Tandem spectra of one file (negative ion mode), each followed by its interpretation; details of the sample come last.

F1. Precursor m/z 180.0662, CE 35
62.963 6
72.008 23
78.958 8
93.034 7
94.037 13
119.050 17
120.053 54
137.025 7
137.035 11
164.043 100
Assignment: Ion formula probably C9H10NO3-. A better scan would help confirm this. Much of the strong signal is not assigned to this ion. Elutes at 359 s.

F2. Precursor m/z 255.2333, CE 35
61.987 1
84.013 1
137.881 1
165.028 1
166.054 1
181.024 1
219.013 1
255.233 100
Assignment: Ion formula probably C16H31O2-. Elutes at 353 s.

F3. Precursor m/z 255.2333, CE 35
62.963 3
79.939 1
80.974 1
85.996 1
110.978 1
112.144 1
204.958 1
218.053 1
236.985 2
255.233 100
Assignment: Ion formula probably C16H31O2-. Elutes at 328 s.

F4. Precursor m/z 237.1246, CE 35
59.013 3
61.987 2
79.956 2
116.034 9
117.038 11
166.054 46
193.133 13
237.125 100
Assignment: Ion formula probably C12H17N2O3-. A better scan would help confirm this. Elutes at 383 s.

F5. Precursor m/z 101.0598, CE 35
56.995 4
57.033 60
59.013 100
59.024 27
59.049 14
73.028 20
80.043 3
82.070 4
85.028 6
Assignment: Mass differences fit C2H4 to 73.028, C2H2O to 59.049, C3H6 to 59.013. Formula: undetermined. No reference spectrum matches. Elutes at 319 s.

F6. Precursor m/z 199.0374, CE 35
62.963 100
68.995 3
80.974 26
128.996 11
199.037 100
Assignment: Ion formula probably C5H12O6P-. Elutes at 360 s.

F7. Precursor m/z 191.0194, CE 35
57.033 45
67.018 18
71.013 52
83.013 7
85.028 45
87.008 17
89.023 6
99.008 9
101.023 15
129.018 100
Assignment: Composition C6H7O7-; not identified further. Elutes at 376 s.

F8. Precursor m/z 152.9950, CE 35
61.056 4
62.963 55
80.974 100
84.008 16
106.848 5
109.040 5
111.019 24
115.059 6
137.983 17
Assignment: Reads as inorganic or metal-containing ion. A better scan would help confirm this. Confidence 0.78. Elutes at 357 s.

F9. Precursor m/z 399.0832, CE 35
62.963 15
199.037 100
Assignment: The ion at 199.037 would be the monomer if this is a proton-bound dimer. Ranked ion formulas (unconfirmed): C12H20N2O11P- 0.24. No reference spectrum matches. Elutes at 347 s.

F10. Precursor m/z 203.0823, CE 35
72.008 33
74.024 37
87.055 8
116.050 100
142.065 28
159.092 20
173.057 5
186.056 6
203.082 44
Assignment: Ion formula probably C11H11N2O2-. The call may need more than this one scan. Elutes at 303 s.

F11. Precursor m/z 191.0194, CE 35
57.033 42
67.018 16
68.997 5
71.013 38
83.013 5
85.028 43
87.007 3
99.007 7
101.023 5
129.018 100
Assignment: Composition C6H7O7-; not identified further. Elutes at 325 s.

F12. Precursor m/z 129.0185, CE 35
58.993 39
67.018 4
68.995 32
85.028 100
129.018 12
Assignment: Ion formula probably C5H5O4-. Elutes at 388 s.

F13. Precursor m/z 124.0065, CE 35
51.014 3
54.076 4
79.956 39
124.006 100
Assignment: Reads as inorganic or metal-containing ion. A better scan would help confirm this. Confidence 0.78. Elutes at 376 s.

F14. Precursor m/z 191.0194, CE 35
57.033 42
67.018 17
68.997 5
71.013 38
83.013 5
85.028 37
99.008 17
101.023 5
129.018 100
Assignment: Composition C6H7O7-; not identified further. Elutes at 350 s.

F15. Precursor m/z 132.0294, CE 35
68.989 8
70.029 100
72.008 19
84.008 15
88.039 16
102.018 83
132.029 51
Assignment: Mass differences fit CH2O to 102.018, CO2 to 88.039, C2H4O2 to 72.008. Formula: undetermined. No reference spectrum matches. Elutes at 356 s.

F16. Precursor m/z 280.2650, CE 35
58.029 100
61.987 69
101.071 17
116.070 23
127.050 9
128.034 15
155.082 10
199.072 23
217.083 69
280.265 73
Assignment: Ion formula probably C18H34NO-. A better scan would help confirm this. Much of the strong signal is not assigned to this ion. Elutes at 303 s.

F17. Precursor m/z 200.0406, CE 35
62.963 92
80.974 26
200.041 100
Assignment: Reads as inorganic or metal-containing ion. Confidence 0.80. Elutes at 335 s.

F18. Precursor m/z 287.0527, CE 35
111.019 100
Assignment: Ion formula probably C10H11N2O8-. Elutes at 395 s.

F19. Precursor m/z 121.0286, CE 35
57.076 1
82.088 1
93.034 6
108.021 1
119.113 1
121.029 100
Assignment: Mass differences fit CO to 93.034. Low-mass fragments fit 108.021 C4H2N3O-. Formula: undetermined. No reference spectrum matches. Elutes at 373 s.

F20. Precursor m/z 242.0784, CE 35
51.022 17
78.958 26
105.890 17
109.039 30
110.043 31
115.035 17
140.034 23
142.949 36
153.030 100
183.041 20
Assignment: Composition C9H12N3O5-; not identified further. A better scan would help confirm this. Elutes at 319 s.

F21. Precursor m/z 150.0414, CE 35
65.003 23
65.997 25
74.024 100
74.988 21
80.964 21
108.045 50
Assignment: Ion formula probably C4H8NO5-. Elutes at 338 s.

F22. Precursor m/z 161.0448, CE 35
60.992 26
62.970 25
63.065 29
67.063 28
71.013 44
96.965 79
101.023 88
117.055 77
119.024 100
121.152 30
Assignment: Mass differences fit CO2 to 117.055, C2H4O2 to 101.023. Formula: undetermined. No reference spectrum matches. Elutes at 353 s.

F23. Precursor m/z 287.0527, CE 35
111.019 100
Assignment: Ion formula probably C10H11N2O8-. Elutes at 372 s.

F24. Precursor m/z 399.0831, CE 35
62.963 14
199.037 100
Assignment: The ion at 199.037 would be the monomer if this is a proton-bound dimer. Formula: undetermined. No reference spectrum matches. Elutes at 322 s.

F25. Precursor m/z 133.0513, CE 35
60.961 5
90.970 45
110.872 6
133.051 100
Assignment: Ion formula probably C5H9O4-. Elutes at 338 s.

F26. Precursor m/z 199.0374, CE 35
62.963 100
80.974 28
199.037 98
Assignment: Ion formula probably C5H12O6P-. Elutes at 316 s.

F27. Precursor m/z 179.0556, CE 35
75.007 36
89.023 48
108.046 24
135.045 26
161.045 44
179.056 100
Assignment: Composition C6H11O6-; not identified further. A better scan would help confirm this. Elutes at 335 s.

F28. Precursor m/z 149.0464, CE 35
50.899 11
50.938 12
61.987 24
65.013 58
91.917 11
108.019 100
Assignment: Ion formula probably C5H9O5-. A better scan would help confirm this. Much of the strong signal is not assigned to this ion. Elutes at 306 s.

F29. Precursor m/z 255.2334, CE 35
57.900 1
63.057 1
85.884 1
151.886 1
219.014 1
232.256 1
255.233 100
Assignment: Ion formula probably C16H31O2-. Elutes at 379 s.

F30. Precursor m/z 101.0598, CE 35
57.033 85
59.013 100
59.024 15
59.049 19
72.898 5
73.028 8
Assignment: Mass differences fit C2H2O to 59.049, C3H6 to 59.013. Formula: undetermined. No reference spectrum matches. Elutes at 344 s.

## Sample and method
Source: Mus musculus
Acquired on: Thermo Q Exactive Orbitrap
Time: embryonic day 10
Genotype: Akita diabetic dam
Material: fetal heart
Treatment: 13C-glucose infusion of dam for 3 hours
Health: diabetic pregnancy (hyperglycemic)
This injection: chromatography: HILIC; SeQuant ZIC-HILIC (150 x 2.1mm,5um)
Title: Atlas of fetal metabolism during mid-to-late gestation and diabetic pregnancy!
